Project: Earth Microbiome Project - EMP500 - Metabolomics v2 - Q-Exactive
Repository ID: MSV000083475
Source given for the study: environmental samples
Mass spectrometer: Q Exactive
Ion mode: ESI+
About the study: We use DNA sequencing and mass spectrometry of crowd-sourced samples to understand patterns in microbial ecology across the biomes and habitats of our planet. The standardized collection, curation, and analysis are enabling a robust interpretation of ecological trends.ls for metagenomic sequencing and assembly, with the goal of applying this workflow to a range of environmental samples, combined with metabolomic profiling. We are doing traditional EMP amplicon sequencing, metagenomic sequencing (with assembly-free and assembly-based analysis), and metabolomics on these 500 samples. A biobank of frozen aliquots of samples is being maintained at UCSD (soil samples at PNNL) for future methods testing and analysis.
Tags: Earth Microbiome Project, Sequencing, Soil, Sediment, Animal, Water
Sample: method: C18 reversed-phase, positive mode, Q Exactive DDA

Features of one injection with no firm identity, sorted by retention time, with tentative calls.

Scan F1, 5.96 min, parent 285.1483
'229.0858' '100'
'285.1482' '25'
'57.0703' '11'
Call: Precursor loses C4H8 to 229.0858. Assigned ions: 229.0858 C14H13O3+, 57.0703 C4H9+. Likely formula C18H20O3 ([M+H]+, ion C18H21O3+).

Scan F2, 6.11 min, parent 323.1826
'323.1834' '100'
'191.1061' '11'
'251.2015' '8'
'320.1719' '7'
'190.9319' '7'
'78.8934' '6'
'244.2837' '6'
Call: Tentative composition C16H28NaO5+. This ion alone may not settle the call.

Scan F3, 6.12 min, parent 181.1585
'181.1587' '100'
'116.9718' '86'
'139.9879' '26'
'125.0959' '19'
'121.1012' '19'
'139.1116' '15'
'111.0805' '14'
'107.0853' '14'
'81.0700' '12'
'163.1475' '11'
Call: Precursor loses H2O to 163.1475, C3H6 to 139.1116, C4H8 to 125.0959. Fragment formulas: 125.0959 C8H13O+, 121.1012 C9H13+. Likely formula C12H20O ([M+H]+, ion C12H21O+).
